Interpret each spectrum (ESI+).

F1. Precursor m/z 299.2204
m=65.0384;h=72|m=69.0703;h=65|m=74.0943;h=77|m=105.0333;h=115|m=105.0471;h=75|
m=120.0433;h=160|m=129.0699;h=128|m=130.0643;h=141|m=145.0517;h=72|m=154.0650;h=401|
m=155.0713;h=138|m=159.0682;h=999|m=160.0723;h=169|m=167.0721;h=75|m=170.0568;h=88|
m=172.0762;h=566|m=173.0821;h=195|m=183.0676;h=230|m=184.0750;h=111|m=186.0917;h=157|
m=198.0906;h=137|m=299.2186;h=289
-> Tentative composition C20H28NO+. The selected precursor is its M+1 isotope peak. Observed at 980 s.

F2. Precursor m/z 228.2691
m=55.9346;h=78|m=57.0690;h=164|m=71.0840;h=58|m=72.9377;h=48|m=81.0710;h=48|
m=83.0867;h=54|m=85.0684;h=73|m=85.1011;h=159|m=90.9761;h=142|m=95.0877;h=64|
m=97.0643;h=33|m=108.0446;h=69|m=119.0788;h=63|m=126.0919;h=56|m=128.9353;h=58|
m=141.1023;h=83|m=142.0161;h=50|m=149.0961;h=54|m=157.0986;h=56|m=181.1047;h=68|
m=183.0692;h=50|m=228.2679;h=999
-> Tentative composition C15H34N+. Observed at 890 s.

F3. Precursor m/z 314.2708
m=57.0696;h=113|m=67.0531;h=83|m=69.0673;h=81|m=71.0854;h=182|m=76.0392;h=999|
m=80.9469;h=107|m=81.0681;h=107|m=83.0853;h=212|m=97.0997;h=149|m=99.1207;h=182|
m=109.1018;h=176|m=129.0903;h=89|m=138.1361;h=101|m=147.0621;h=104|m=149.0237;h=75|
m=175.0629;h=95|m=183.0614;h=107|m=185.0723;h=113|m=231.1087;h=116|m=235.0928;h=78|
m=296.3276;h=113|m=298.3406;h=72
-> Tentatively N-palmitoylglycine, CCCCCCCCCCCCCCCC(=O)NCC(=O)O or a related isomer (C18H35NO3, [M+H]+). This scan alone may not settle the call. Observed at 1093 s.
Ranked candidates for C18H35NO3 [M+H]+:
  N-palmitoylglycine, CCCCCCCCCCCCCCCC(=O)NCC(=O)O (0.65)
  none of these (0.35)
Annotated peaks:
  57.0696 = C4H9+
  71.0854 = C5H11+
  76.0392 = C2H6NO2+
  83.0853 = C6H11+
  109.1018 = C8H13+
  129.0903 = C7H13O2+

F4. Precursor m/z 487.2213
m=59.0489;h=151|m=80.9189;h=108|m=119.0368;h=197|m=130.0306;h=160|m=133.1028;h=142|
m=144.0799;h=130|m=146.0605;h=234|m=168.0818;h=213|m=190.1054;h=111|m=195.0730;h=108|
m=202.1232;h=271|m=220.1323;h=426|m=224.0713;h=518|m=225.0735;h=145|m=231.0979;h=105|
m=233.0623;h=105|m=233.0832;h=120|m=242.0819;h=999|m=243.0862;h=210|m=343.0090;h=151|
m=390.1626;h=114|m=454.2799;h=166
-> Low-mass fragments fit 59.0489 C3H7O+. Observed at 964 s.

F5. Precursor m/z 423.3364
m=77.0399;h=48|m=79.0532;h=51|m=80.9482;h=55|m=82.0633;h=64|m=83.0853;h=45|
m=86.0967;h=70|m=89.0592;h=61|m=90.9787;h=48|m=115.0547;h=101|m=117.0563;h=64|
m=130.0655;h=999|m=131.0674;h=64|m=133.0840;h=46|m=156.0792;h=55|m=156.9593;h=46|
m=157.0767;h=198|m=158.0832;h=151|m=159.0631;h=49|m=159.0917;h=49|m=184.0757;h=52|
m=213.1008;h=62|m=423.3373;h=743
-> Ion formula C28H43N2O+; adduct and structure open. This scan alone may not settle the call. Observed at 1145 s.
Annotated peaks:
  83.0853 = C6H11+
  86.0967 = C5H12N+
  115.0547 = C9H7+
  130.0655 = C9H8N+
  157.0767 = C10H9N2+
  158.0832 = C10H10N2+•
  159.0917 = C10H11N2+
  184.0757 = C12H10NO+
  423.3373 = C28H43N2O+ (precursor)

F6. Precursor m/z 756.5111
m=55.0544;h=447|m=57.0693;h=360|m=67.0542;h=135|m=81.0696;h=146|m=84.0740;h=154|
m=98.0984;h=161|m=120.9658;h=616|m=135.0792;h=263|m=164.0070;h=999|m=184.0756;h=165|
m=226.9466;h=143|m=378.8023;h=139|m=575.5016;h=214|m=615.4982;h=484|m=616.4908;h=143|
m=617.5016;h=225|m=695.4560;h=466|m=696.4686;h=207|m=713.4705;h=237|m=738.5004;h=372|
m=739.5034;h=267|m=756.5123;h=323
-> Mass differences fit H2O to 738.5004. Low-mass fragments fit 81.0696 C6H9+, 67.0542 C5H7+, 57.0693 C4H9+, 55.0544 C4H7+. Observed at 1203 s.

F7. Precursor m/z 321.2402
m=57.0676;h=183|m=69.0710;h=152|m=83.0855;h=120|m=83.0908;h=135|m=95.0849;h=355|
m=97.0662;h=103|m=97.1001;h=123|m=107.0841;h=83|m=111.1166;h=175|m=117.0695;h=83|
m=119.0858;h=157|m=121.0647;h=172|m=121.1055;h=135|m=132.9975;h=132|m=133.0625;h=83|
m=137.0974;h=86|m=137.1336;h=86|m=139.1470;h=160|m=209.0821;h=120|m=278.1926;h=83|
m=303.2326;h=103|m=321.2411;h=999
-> Low-mass fragments fit 121.0647 C8H9O+, 119.0858 C9H11+, 117.0695 C9H9+, 111.1166 C8H15+, 83.0855 C6H11+. Observed at 988 s.

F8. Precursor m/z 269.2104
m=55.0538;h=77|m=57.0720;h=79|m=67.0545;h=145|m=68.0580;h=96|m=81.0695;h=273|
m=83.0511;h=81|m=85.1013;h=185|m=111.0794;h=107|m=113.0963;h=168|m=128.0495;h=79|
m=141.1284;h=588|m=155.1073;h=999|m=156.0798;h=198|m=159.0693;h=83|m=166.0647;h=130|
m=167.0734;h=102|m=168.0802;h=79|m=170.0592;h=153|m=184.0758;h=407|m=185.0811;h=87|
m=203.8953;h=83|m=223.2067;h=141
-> Low-mass fragments fit 155.1073 C9H15O2+, 113.0963 C7H13O+, 85.1013 C6H13+, 81.0695 C6H9+, 67.0545 C5H7+, 55.0538 C4H7+. Observed at 930 s.

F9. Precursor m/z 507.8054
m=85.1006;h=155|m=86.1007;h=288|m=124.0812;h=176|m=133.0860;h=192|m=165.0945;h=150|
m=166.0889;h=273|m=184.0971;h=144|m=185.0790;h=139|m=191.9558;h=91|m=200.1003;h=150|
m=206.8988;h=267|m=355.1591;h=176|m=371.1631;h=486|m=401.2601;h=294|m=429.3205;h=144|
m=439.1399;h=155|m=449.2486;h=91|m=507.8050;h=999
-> Low-mass fragments fit 133.0860 C6H13O3+, 85.1006 C6H13+. Commonly read as 133.0860 (polyethylene glycol unit), though other structures fit. Observed at 1036 s.

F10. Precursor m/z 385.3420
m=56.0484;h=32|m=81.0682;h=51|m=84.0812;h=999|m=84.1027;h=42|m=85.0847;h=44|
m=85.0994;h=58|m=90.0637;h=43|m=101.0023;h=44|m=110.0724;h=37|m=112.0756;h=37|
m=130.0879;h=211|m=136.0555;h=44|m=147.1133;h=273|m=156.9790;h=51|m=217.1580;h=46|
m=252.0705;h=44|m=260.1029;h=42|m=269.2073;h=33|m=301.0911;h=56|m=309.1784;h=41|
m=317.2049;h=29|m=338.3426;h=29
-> Low-mass fragments fit 147.1133 C6H15N2O2+, 84.0812 C5H10N+. Commonly read as 84.0812 (lysine or pipecolate immonium), though other structures fit. Ranked ion formulas (unconfirmed): C22H45N2O3+ (34% of fragment height). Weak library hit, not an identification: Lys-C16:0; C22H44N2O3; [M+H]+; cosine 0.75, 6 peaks. Observed at 961 s.

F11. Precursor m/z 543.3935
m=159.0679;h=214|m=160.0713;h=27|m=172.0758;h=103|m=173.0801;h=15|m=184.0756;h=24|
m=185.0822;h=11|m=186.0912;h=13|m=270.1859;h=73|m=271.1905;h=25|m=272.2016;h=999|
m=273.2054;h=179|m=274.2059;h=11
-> Tentative composition C36H51N2O2+. Observed at 900 s.
Annotated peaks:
  159.0679 = C10H9NO+•
  172.0758 = C11H10NO+
  270.1859 = C18H24NO+
  272.2016 = C18H26NO+

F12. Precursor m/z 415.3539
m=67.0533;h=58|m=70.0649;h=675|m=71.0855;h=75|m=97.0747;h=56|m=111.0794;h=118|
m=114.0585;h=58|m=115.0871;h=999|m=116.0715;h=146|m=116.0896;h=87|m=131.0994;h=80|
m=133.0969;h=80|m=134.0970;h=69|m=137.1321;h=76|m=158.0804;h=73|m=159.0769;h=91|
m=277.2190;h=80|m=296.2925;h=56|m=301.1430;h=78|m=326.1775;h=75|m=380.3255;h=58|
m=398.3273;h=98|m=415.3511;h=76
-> C23H47N2O4+; most likely C23H46N2O4 as [M+H]+. No structure assigned. Observed at 920 s.
Annotated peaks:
  70.0649 = C4H8N+
  71.0855 = C5H11+
  115.0871 = C5H11N2O+
  116.0715 = C5H10NO2+
  133.0969 = C5H13N2O2+
  134.0970 = C9H12N+
  137.1321 = C10H17+
  158.0804 = C7H12NO3+
  159.0769 = C6H11N2O3+
  398.3273 = C23H44NO4+ (NH3 lost)
  415.3511 = C23H47N2O4+ (precursor)

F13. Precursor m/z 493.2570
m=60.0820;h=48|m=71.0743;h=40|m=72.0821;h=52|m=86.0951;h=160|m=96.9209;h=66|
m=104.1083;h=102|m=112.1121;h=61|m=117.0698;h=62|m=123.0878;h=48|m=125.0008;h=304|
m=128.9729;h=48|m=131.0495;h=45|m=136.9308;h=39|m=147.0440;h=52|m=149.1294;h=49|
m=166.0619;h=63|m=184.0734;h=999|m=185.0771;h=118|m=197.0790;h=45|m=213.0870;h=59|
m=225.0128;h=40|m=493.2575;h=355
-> Low-mass fragments fit 117.0698 C9H9+, 112.1121 C7H14N+. Observed at 975 s.

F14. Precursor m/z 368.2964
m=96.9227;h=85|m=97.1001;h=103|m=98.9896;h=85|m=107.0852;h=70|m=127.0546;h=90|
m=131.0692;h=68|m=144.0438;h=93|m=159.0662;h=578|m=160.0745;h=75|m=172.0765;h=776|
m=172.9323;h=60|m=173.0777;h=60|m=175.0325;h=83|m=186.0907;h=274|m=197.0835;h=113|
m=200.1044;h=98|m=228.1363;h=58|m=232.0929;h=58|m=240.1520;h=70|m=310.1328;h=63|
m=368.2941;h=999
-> Low-mass fragments fit 127.0546 C10H7+, 107.0852 C8H11+. Observed at 1190 s.

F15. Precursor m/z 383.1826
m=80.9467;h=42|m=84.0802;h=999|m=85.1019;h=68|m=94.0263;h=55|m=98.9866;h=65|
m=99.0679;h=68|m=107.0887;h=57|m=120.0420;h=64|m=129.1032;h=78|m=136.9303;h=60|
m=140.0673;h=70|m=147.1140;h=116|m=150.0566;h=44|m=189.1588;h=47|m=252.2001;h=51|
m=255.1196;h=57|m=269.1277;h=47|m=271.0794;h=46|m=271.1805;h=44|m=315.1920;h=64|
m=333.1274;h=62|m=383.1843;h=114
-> Low-mass fragments fit 85.1019 C6H13+, 84.0802 C5H10N+. Commonly read as 84.0802 (lysine or pipecolate immonium), though other structures fit. Observed at 963 s.

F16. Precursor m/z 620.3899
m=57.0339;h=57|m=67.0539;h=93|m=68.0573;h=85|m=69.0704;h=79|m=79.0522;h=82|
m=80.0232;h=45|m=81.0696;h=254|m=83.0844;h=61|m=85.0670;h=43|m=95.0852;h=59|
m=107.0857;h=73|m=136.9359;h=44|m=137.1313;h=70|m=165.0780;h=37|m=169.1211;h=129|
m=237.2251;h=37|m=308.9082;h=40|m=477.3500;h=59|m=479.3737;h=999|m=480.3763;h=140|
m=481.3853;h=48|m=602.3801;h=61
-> Low-mass fragments fit 107.0857 C8H11+, 95.0852 C7H11+, 81.0696 C6H9+, 69.0704 C5H9+, 67.0539 C5H7+, 57.0339 C3H5O+. Observed at 1102 s.

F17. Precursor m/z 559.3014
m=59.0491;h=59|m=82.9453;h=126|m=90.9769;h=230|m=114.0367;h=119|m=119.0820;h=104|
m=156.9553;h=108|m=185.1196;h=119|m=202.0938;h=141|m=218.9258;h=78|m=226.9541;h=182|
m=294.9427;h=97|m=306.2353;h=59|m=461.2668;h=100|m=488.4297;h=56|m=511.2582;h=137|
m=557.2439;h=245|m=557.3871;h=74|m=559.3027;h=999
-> Low-mass fragments fit 119.0820 C4H11N2O2+, 59.0491 C3H7O+. Observed at 1141 s.

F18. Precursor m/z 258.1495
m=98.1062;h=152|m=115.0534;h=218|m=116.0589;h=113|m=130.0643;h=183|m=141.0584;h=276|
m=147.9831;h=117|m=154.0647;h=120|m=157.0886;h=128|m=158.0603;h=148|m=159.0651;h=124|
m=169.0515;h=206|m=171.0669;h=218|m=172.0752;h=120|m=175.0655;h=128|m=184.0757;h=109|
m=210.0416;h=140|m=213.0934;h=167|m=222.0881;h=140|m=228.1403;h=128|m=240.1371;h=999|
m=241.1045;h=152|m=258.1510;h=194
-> Tentative composition C16H20NO2+. Observed at 871 s.

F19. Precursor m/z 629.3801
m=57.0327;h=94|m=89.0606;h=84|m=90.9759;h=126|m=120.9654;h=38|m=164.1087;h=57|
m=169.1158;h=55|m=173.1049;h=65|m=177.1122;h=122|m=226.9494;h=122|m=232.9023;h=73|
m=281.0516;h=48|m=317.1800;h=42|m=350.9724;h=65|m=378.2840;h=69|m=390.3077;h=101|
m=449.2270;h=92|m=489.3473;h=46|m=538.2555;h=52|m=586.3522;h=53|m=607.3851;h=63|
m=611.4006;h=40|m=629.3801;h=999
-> Low-mass fragments fit 89.0606 C4H9O2+. Commonly read as 89.0606 (polyethylene glycol unit), though other structures fit. Observed at 1190 s.

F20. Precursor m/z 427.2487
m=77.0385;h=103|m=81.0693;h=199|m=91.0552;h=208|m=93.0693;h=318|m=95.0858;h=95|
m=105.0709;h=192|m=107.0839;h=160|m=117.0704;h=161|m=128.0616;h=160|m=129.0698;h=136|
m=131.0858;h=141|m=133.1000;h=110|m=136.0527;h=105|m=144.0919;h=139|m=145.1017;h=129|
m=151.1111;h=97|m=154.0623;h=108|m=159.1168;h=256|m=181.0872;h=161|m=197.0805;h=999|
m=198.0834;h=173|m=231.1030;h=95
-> Tentative composition C26H35O5+. Observed at 990 s.
Ranked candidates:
  CC(=O)OC1CCC2(C)C(CCC3C2CCC2(C)C(c4ccc(=O)oc4)CC4OC432)C1 as [M+H]+ (0.16)
  Bufotalin, CC(=O)OC1CC2(O)C3CCC4CC(O)CCC4(C)C3CCC2(C)C1c1ccc(=O)oc1 as [M+H-H2O]+ (0.09)
  CC(=O)C1C(c2ccc(=O)oc2)C2(C)CCC3C(CCC4CC(O)CCC43C)C23OC13 as [M+H]+ (0.04)
  none of these (0.71)
Annotated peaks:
  77.0385 = C6H5+
  81.0693 = C6H9+
  91.0552 = C7H7+
  93.0693 = C7H9+
  95.0858 = C7H11+
  105.0709 = C8H9+
  117.0704 = C9H9+
  128.0616 = C10H8+•
  129.0698 = C10H9+
  131.0858 = C10H11+
  136.0527 = C8H8O2+•
  145.1017 = C11H13+
  151.1111 = C10H15O+
  154.0623 = C8H10O3+•
  159.1168 = C12H15+
  197.0805 = C10H13O4+

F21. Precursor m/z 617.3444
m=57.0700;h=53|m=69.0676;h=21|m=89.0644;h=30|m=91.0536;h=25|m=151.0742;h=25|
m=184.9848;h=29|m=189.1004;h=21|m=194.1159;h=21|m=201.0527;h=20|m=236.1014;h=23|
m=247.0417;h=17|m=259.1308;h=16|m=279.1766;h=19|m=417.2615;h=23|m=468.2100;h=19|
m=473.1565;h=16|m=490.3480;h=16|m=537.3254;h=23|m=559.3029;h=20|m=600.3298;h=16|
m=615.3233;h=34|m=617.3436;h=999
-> Low-mass fragments fit 91.0536 C7H7+, 57.0700 C4H9+. Commonly read as 91.0536 (benzyl or tropylium), though other structures fit. Observed at 1128 s.

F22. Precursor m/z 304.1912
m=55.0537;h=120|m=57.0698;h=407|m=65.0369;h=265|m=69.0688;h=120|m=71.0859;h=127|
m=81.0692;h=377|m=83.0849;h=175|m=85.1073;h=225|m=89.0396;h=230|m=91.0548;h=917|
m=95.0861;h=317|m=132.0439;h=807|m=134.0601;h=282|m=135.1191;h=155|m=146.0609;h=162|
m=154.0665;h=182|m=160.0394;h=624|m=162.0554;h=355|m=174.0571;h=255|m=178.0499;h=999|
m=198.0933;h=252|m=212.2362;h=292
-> Tentative composition C18H26NO3+. Observed at 916 s.
Annotated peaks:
  55.0537 = C4H7+
  57.0698 = C4H9+
  71.0859 = C5H11+
  81.0692 = C6H9+
  83.0849 = C6H11+
  89.0396 = C7H5+
  91.0548 = C7H7+
  95.0861 = C7H11+
  160.0394 = C9H6NO2+
  162.0554 = C9H8NO2+
  178.0499 = C9H8NO3+

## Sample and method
Organism or sample type: Pseudomonas aeruginosa
Mass spectrometer: timsTOF Pro
Method: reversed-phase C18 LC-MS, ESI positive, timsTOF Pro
Extract: methanol
Time: grown to OD600 about 2
Strain: isolate F2059
Material: bacterial cell pellet
Medium: LB medium
Project: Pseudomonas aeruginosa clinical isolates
